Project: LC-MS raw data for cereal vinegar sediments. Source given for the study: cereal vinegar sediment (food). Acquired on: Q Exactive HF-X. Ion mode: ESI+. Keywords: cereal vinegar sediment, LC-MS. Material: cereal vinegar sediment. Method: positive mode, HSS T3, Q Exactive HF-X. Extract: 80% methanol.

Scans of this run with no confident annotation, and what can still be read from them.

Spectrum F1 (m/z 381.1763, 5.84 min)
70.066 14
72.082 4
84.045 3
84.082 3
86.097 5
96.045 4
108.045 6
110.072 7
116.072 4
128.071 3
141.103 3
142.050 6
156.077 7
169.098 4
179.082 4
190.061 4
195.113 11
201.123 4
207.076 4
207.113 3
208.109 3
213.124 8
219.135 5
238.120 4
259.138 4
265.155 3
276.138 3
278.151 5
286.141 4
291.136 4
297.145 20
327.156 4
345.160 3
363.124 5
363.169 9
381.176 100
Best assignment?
Tentative formulas, best first: C17H25N4O6+, score 0.57. If right, neutral C17H24N4O6, [M+H]+. Assuming C17H25N4O6+: assigned ions: 363.169 C17H23N4O5+, 327.156 C15H23N2O6+, 297.145 C14H21N2O5+, 291.136 C15H19N2O4+, 286.141 C12H20N3O5+, 278.151 C14H20N3O3+, 265.155 C14H21N2O3+, 238.120 C11H16N3O3+, 219.135 C9H19N2O4+, 213.124 C10H17N2O3+, 208.109 C10H14N3O2+, 207.076 C10H11N2O3+, 195.113 C10H15N2O2+, 190.061 C9H8N3O2+, 179.082 C9H11N2O2+, 169.098 C8H13N2O2+, 156.077 C6H10N3O2+, 142.050 C6H8NO3+, 141.103 C7H13N2O+, 128.071 C6H10NO2+, 116.072 C5H10NO2+, 110.072 C5H8N3+, 108.045 C6H6NO+, 96.045 C5H6NO+, 86.097 C5H12N+, 84.082 C5H10N+, 84.045 C4H6NO+, 72.082 C4H10N+, 70.066 C4H8N+.

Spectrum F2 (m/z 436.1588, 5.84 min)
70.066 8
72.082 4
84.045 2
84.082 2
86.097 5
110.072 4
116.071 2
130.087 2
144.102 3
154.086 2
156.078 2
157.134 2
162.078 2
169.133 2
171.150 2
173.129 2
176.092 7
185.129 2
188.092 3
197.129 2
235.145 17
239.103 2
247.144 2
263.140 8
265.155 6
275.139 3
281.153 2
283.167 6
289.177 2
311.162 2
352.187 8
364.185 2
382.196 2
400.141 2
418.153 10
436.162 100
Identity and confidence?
Low-mass fragments fit 173.129 C8H17N2O2+, 171.150 C9H19N2O+, 162.078 C7H8N5+, 157.134 C8H17N2O+, 156.078 C6H10N3O2+, 144.102 C7H14NO2+, 130.087 C6H12NO2+, 116.071 C5H10NO2+, 110.072 C5H8N3+, 86.097 C5H12N+, 84.082 C5H10N+, 84.045 C4H6NO+, 72.082 C4H10N+, 70.066 C4H8N+. Often a marker: 110.072 (histidine immonium), 86.097 (leucine or isoleucine immonium), 70.066 (proline immonium); isomers are possible.

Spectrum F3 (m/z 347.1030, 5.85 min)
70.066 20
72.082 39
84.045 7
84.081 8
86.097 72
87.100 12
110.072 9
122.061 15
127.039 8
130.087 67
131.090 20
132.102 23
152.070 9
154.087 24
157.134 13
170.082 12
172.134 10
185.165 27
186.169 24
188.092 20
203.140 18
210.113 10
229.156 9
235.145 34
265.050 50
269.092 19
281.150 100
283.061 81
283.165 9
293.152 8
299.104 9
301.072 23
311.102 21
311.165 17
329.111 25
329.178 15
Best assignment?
Low-mass fragments fit 172.134 C9H18NO2+, 170.082 C8H12NO3+, 157.134 C8H17N2O+, 154.087 C8H12NO2+, 132.102 C6H14NO2+, 130.087 C6H12NO2+, 127.039 C6H7O3+, 122.061 C7H8NO+, 110.072 C5H8N3+, 86.097 C5H12N+, 84.081 C5H10N+, 84.045 C4H6NO+, 72.082 C4H10N+, 70.066 C4H8N+. Often a marker: 86.097 (leucine or isoleucine immonium), 70.066 (proline immonium); isomers are possible.

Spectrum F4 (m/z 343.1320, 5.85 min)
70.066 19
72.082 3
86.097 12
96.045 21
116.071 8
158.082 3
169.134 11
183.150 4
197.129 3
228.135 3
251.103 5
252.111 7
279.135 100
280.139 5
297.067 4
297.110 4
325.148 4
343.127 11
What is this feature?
Low-mass fragments fit 169.134 C9H17N2O+, 116.071 C5H10NO2+, 96.045 C5H6NO+, 86.097 C5H12N+, 70.066 C4H8N+. Often a marker: 70.066 (proline immonium); isomers are possible. Tentative formulas, best first: C15H23N2O5S+, score 0.46.

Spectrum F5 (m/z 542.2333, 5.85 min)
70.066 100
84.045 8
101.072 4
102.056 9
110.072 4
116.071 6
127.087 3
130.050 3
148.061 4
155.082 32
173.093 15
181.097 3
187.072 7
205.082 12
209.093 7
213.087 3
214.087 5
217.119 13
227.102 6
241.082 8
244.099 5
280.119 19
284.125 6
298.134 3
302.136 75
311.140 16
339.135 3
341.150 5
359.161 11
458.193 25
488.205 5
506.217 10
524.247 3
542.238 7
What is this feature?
Low-mass fragments fit 173.093 C7H13N2O3+, 155.082 C7H11N2O2+, 116.071 C5H10NO2+, 102.056 C4H8NO2+, 84.045 C4H6NO+, 70.066 C4H8N+. Often a marker: 70.066 (proline immonium); isomers are possible.

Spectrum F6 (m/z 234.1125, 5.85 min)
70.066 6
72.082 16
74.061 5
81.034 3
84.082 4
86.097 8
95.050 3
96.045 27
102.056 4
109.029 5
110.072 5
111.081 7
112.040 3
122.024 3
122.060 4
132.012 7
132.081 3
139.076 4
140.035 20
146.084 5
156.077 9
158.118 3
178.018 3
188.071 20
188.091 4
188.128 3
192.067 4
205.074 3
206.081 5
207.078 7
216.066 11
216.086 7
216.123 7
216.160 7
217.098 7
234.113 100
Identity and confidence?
Ion formula probably C13H16NO3+.
Peaks:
234.113 C13H16NO3+ (precursor)
206.081 C11H12NO3+ (C2H4 lost)
192.067 C10H10NO3+ (C3H6 lost)
188.071 C11H10NO2+ (C2H6O lost)
140.035 C6H6NO3+ (C7H10 lost)
139.076 C8H11O2+ (C5H5NO lost)
132.081 C9H10N+
122.060 C7H8NO+
122.024 C6H4NO2+
112.040 C5H6NO2+
111.081 C7H11O+
109.029 C6H5O2+
102.056 C4H8NO2+
96.045 C5H6NO+
95.050 C6H7O+
86.097 C5H12N+
84.082 C5H10N+
81.034 C5H5O+
74.061 C3H8NO+
72.082 C4H10N+
70.066 C4H8N+

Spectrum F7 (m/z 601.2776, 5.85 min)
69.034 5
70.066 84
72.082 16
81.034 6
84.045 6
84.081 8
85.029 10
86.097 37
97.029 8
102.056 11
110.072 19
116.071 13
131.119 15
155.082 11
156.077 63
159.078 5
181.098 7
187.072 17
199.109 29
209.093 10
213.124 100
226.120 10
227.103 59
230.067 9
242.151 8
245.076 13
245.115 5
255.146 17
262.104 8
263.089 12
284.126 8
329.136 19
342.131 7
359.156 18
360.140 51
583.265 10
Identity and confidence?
Low-mass fragments fit 156.077 C6H10N3O2+, 155.082 C7H11N2O2+, 131.119 C6H15N2O+, 116.071 C5H10NO2+, 110.072 C5H8N3+, 102.056 C4H8NO2+, 97.029 C5H5O2+, 86.097 C5H12N+, 85.029 C4H5O2+, 84.081 C5H10N+, 84.045 C4H6NO+, 81.034 C5H5O+, 70.066 C4H8N+. Often a marker: 110.072 (histidine immonium), 86.097 (leucine or isoleucine immonium), 70.066 (proline immonium); isomers are possible.

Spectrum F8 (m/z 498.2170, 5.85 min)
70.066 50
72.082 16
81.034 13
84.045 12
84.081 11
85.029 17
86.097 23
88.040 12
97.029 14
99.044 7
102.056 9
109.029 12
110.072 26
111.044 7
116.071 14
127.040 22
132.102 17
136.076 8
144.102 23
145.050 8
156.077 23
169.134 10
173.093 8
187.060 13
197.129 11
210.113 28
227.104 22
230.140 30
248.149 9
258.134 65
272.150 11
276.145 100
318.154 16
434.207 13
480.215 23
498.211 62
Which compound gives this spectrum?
Low-mass fragments fit 173.093 C7H13N2O3+, 156.077 C6H10N3O2+, 145.050 C6H9O4+, 144.102 C7H14NO2+, 136.076 C8H10NO+, 132.102 C6H14NO2+, 127.040 C6H7O3+, 116.071 C5H10NO2+, 111.044 C6H7O2+, 110.072 C5H8N3+, 109.029 C6H5O2+, 102.056 C4H8NO2+, 99.044 C5H7O2+, 97.029 C5H5O2+, 88.040 C3H6NO2+, 86.097 C5H12N+, 85.029 C4H5O2+, 84.081 C5H10N+, 84.045 C4H6NO+, 81.034 C5H5O+, 72.082 C4H10N+, 70.066 C4H8N+. Often a marker: 110.072 (histidine immonium), 86.097 (leucine or isoleucine immonium), 70.066 (proline immonium); isomers are possible.

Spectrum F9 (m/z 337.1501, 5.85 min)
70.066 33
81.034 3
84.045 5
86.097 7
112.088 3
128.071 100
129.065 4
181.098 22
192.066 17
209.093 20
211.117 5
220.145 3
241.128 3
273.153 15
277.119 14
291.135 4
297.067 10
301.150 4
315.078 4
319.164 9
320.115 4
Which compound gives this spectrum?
Ion formula probably C15H21N4O5+.
Peaks:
277.119 C14H17N2O4+ (CH4N2O lost)
209.093 C10H13N2O3+
192.066 C10H10NO3+
181.098 C9H13N2O2+
128.071 C6H10NO2+
86.097 C5H12N+
84.045 C4H6NO+
70.066 C4H8N+

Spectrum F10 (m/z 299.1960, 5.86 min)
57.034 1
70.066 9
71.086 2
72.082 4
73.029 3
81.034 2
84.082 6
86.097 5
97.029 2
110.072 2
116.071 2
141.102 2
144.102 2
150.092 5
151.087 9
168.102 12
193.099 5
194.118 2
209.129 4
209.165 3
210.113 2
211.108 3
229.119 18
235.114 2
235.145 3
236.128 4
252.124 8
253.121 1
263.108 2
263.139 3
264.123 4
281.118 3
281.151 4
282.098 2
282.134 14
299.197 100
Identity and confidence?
Low-mass fragments fit 151.087 C8H11N2O+, 150.092 C9H12NO+, 144.102 C7H14NO2+, 141.102 C7H13N2O+, 116.071 C5H10NO2+, 110.072 C5H8N3+, 97.029 C5H5O2+, 86.097 C5H12N+, 84.082 C5H10N+, 81.034 C5H5O+, 73.029 C3H5O2+, 72.082 C4H10N+, 71.086 C5H11+, 70.066 C4H8N+. Often a marker: 86.097 (leucine or isoleucine immonium), 84.082 (lysine or pipecolate immonium), 70.066 (proline immonium); isomers are possible.

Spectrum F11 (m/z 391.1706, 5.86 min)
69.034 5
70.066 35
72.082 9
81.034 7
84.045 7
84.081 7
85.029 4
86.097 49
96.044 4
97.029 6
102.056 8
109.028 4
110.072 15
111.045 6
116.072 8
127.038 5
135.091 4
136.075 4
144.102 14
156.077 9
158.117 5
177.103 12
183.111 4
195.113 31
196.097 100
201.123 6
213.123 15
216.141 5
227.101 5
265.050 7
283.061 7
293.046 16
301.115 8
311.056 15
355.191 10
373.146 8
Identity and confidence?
Ion formula probably C16H27N2O9+. Another ion of the same compound would help confirm this.
Peaks:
213.123 C10H17N2O3+
201.123 C9H17N2O3+
196.097 C10H14NO3+
195.113 C10H15N2O2+
177.103 C10H13N2O+
144.102 C7H14NO2+
116.072 C5H10NO2+
111.045 C6H7O2+
109.028 C6H5O2+
102.056 C4H8NO2+
97.029 C5H5O2+
96.044 C5H6NO+
86.097 C5H12N+
85.029 C4H5O2+
84.081 C5H10N+
84.045 C4H6NO+
81.034 C5H5O+
72.082 C4H10N+
70.066 C4H8N+
69.034 C4H5O+

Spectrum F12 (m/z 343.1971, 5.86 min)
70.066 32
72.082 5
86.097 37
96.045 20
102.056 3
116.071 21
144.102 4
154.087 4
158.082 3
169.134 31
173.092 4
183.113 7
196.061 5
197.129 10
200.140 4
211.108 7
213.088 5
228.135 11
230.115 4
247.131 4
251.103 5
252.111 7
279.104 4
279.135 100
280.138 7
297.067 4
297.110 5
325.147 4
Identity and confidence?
Ion formula probably C15H27N4O5+.
Peaks:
279.135 C14H19N2O4+ (CH8N2O lost)
251.103 C12H15N2O4+ (C3H12N2O lost)
228.135 C10H18N3O3+
213.088 C9H13N2O4+
211.108 C10H15N2O3+
197.129 C10H17N2O2+
196.061 C9H10NO4+
183.113 C9H15N2O2+
169.134 C9H17N2O+
154.087 C8H12NO2+
144.102 C7H14NO2+
116.071 C5H10NO2+
96.045 C5H6NO+
86.097 C5H12N+
72.082 C4H10N+
70.066 C4H8N+

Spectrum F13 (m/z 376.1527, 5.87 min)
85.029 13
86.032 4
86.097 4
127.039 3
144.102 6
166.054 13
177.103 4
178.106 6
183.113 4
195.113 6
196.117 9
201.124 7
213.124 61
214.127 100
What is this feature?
Low-mass fragments fit 144.102 C7H14NO2+, 85.029 C4H5O2+.

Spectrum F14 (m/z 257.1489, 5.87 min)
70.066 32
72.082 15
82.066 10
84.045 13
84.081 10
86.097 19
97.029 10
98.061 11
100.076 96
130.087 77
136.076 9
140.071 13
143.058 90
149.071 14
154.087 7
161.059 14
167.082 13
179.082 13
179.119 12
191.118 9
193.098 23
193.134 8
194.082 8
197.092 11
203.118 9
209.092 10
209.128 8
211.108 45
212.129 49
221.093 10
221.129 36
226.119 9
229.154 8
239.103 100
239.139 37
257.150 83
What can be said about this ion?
Ion formula probably C12H21N2O4+.
Peaks:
257.150 C12H21N2O4+ (precursor)
221.129 C12H17N2O2+ (2 H2O lost)
212.129 C11H18NO3+ (CH3NO lost)
211.108 C10H15N2O3+ (C2H6O lost)
209.092 C10H13N2O3+ (C2H8O lost)
203.118 C12H15N2O+ (3 H2O lost)
197.092 C9H13N2O3+ (C3H8O lost)
194.082 C10H12NO3+ (C2H9NO lost)
193.134 C11H17N2O+ (CH2O2 + H2O lost)
193.098 C10H13N2O2+ (C2H8O2 lost)
191.118 C11H15N2O+ (CH6O3 lost)
179.119 C10H15N2O+ (C2H6O3 lost)
179.082 C9H11N2O2+ (C3H10O2 lost)
167.082 C8H11N2O2+ (C4H10O2 lost)
154.087 C8H12NO2+
140.071 C7H10NO2+
136.076 C8H10NO+
130.087 C6H12NO2+
100.076 C5H10NO+
98.061 C5H8NO+
97.029 C5H5O2+
86.097 C5H12N+
84.081 C5H10N+
84.045 C4H6NO+
82.066 C5H8N+
72.082 C4H10N+
70.066 C4H8N+

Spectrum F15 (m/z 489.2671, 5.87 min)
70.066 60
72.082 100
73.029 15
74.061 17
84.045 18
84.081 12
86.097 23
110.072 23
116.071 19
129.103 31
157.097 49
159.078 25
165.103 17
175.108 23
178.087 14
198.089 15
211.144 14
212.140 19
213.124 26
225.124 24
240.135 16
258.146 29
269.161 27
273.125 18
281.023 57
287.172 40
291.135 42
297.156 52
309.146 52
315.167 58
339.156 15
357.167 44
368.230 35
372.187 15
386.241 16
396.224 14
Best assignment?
Low-mass fragments fit 165.103 C9H13N2O+, 159.078 C6H11N2O3+, 157.097 C7H13N2O2+, 129.103 C6H13N2O+, 116.071 C5H10NO2+, 110.072 C5H8N3+, 86.097 C5H12N+, 84.081 C5H10N+, 84.045 C4H6NO+, 72.082 C4H10N+, 70.066 C4H8N+. Often a marker: 110.072 (histidine immonium), 86.097 (leucine or isoleucine immonium), 84.045 (glutamate or glutamine fragment); isomers are possible.

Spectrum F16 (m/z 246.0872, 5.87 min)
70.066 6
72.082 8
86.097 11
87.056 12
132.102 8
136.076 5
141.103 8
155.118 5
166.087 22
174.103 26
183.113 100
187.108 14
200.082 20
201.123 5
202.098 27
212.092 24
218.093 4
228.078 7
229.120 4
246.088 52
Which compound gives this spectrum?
Losses from the precursor: CO2 to 202.098, CH2O2 to 200.082. Low-mass fragments fit 174.103 C10H12N3+, 87.056 C3H7N2O+, 72.082 C4H10N+, 70.066 C4H8N+.
